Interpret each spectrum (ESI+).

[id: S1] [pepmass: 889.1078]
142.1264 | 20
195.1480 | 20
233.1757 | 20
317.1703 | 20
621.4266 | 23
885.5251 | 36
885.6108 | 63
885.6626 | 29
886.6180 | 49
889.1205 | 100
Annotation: No confident formula. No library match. Observed at 510 s.

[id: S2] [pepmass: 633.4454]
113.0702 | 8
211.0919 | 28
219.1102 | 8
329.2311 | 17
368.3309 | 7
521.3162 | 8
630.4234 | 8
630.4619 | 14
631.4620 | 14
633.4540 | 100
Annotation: Fragments with one fitting formula: 113.0702 C5H9N2O+. No confident formula. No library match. Observed at 512 s.

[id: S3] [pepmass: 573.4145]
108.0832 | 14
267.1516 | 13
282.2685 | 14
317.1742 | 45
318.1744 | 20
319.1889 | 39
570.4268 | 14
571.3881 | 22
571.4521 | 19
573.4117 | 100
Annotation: Ion formula probably C35H57O6+. Observed at 512 s.

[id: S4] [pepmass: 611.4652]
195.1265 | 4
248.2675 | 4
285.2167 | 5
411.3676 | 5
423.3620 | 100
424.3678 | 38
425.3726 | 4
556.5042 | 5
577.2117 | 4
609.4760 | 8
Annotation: Likely formula C39H62O5 ([M+H]+, ion C39H63O5+). Likely class: Prenol lipids. Observed at 513 s.
Annotated peaks: 423.3620 = C30H47O+ (loss of C9H16O4)

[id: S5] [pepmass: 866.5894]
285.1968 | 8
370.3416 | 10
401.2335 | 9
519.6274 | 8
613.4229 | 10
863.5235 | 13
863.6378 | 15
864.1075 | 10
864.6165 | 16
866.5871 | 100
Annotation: Ion formula probably C48H85NO10P+. A better scan would help confirm this. Observed at 515 s.

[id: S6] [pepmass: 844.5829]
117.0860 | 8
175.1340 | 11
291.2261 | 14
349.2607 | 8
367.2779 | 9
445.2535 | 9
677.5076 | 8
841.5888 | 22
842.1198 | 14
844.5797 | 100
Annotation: Ion formula probably C47H84NNaO8P+. This ion alone may not settle the call. Observed at 515 s.

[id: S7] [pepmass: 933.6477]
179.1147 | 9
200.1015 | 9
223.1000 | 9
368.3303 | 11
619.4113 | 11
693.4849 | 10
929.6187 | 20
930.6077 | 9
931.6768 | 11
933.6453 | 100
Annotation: Ion formula probably C48H94NaO15+. This ion alone may not settle the call. Observed at 516 s.

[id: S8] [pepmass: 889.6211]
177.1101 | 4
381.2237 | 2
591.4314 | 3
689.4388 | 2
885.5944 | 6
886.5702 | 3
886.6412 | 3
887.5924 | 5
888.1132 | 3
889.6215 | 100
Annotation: Ion formula probably C46H90NaO14+. A better scan would help confirm this. Observed at 517 s.

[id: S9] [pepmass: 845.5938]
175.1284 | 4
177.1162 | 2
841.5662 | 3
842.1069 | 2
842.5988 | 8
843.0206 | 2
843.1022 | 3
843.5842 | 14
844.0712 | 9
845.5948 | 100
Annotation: Ion formula probably C44H86NaO13+. A better scan would help confirm this. Observed at 520 s.

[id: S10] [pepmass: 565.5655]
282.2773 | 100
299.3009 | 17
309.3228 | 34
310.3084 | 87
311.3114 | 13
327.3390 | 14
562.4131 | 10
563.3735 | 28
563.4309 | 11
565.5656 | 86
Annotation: Ion formula probably C36H73N2O2+. Observed at 522 s.

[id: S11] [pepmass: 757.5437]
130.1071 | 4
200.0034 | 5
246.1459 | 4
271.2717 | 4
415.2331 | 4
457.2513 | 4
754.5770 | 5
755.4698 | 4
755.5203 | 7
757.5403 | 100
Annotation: Ion formula probably C40H78NaO11+. This ion alone may not settle the call. Observed at 524 s.

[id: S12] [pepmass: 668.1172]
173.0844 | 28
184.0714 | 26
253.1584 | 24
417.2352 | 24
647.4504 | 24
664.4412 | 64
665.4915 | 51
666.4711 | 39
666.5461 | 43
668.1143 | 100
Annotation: No confident formula. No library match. Observed at 524 s.

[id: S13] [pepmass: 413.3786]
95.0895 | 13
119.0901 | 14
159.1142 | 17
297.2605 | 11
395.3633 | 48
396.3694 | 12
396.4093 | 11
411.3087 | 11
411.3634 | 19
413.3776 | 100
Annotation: Composition C29H49O+; not identified further. Observed at 531 s.

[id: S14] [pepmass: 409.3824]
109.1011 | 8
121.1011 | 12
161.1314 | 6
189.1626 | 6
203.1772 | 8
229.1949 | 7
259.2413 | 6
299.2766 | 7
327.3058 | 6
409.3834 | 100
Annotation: Composition C30H49+; not identified further. Observed at 538 s.

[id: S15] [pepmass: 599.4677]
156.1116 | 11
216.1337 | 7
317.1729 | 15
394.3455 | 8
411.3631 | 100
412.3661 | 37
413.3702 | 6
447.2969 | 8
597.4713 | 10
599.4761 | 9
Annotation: Ion formula probably C38H63O5+. Observed at 539 s.
Annotated peaks: 317.1729 = C19H25O4+; 411.3631 = C29H47O+ (loss of C9H16O4)

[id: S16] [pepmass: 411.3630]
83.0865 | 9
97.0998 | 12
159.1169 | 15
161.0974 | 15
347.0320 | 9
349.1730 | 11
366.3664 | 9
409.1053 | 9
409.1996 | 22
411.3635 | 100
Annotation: Ion formula probably C29H47O+. A better scan would help confirm this. Observed at 568 s.

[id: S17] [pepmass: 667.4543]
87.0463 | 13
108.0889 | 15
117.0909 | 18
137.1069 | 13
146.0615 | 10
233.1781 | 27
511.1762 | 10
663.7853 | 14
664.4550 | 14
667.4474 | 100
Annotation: Fragments with one fitting formula: 137.1069 C8H13N2+, 117.0909 C6H13O2+. No confident formula. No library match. Observed at 569 s.

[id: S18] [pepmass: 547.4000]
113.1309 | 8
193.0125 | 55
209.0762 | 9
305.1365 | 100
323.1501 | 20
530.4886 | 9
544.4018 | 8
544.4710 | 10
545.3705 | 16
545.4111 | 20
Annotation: Likely formula C33H54O6 ([M+H]+, ion C33H55O6+). Likely class: Benzene and substituted derivatives. Observed at 576 s.
Chance of each structure for C33H54O6 [M+H]+: Tris(2-ethylhexyl)trimellitate, CCCCC(CC)COC(=O)c1ccc(C(=O)OCC(CC)CCCC)c(C(=O)OCC(CC)CCCC)c1: 30%; trioctyl benzene-1,2,4-tricarboxylate, CCCCCCCCOC(=O)c1ccc(C(=O)OCCCCCCCC)c(C(=O)OCCCCCCCC)c1: 25%; tris(2-methylheptyl) benzene-1,2,4-tricarboxylate, CCCCCC(C)COC(=O)c1ccc(C(=O)OCC(C)CCCCC)c(C(=O)OCC(C)CCCCC)c1: 8%; other: 37%
Annotated peaks: 193.0125 = C9H5O5+; 305.1365 = C17H21O5+

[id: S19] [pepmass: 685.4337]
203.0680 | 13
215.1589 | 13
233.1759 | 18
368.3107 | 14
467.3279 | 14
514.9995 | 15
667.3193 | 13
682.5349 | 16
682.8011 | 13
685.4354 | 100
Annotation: Ion formula probably C42H63NaO4P+. This ion alone may not settle the call. Observed at 596 s.

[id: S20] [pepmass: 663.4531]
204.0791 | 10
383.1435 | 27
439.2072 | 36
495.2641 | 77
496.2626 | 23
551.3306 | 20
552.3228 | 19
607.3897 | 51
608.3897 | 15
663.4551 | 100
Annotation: [M+H]+ of C42H63O4P; a weak lead is Tris(2,4-di-tert-butylphenyl)phosphate, CC(C)(C)c1ccc(OP(=O)(Oc2ccc(C(C)(C)C)cc2C(C)(C)C)Oc2ccc(C(C)(C)C)cc2C(C)(C)C)c(C(C)(C)C)c1 or something close to it. Observed at 600 s.

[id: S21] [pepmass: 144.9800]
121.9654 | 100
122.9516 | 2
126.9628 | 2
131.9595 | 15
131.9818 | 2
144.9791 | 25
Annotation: Reads as inorganic or metal-containing ion. Observed at 605 s.

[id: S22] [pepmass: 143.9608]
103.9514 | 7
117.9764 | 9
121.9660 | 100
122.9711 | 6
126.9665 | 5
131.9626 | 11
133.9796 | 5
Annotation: Reads as inorganic or metal-containing ion. A better scan would help confirm this. Observed at 607 s.

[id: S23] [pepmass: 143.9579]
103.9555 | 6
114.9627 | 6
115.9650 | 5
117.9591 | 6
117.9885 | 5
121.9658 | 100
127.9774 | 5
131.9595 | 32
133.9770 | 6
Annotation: Reads as inorganic or metal-containing ion. A better scan would help confirm this. Observed at 610 s.

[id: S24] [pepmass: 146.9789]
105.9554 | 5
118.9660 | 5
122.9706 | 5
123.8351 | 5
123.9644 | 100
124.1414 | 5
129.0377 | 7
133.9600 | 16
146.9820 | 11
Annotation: Reads as inorganic or metal-containing ion. Observed at 615 s.

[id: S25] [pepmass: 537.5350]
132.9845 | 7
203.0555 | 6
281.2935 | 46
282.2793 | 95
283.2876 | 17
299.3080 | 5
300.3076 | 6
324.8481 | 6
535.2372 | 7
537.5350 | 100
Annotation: Likely formula C34H68N2O2 ([M+H]+, ion C34H69N2O2+). A better scan would help confirm this. Observed at 619 s.
Chance of each structure for C34H68N2O2 [M+H]+: N-[2-(hexadecanoylamino)ethyl]hexadecanamide, CCCCCCCCCCCCCCCC(=O)NCCNC(=O)CCCCCCCCCCCCCCC: 32%; 2-hexyl-N-[2-(2-hexyldecanoylamino)ethyl]decanamide, CCCCCCCCC(CCCCCC)C(=O)NCCNC(=O)C(CCCCCC)CCCCCCCC: 4%; other: 64%
Annotated peaks: 281.2935 = C18H37N2+; 282.2793 = C18H36NO+; 537.5350 = C34H69N2O2+ precursor

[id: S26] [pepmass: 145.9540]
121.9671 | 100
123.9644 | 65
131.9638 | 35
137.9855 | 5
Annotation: Reads as inorganic or metal-containing ion. A better scan would help confirm this. Observed at 624 s.

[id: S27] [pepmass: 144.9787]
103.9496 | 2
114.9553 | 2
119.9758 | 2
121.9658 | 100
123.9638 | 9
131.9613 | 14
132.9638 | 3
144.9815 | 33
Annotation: Reads as inorganic or metal-containing ion. Observed at 627 s.

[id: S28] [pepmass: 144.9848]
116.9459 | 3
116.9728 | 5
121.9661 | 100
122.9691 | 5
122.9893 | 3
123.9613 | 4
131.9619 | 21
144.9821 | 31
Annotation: Reads as inorganic or metal-containing ion. A better scan would help confirm this. Observed at 629 s.

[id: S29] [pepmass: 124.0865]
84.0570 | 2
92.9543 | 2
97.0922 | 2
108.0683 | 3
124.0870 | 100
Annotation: Ion formula probably C6H10N3+. Observed at 631 s.
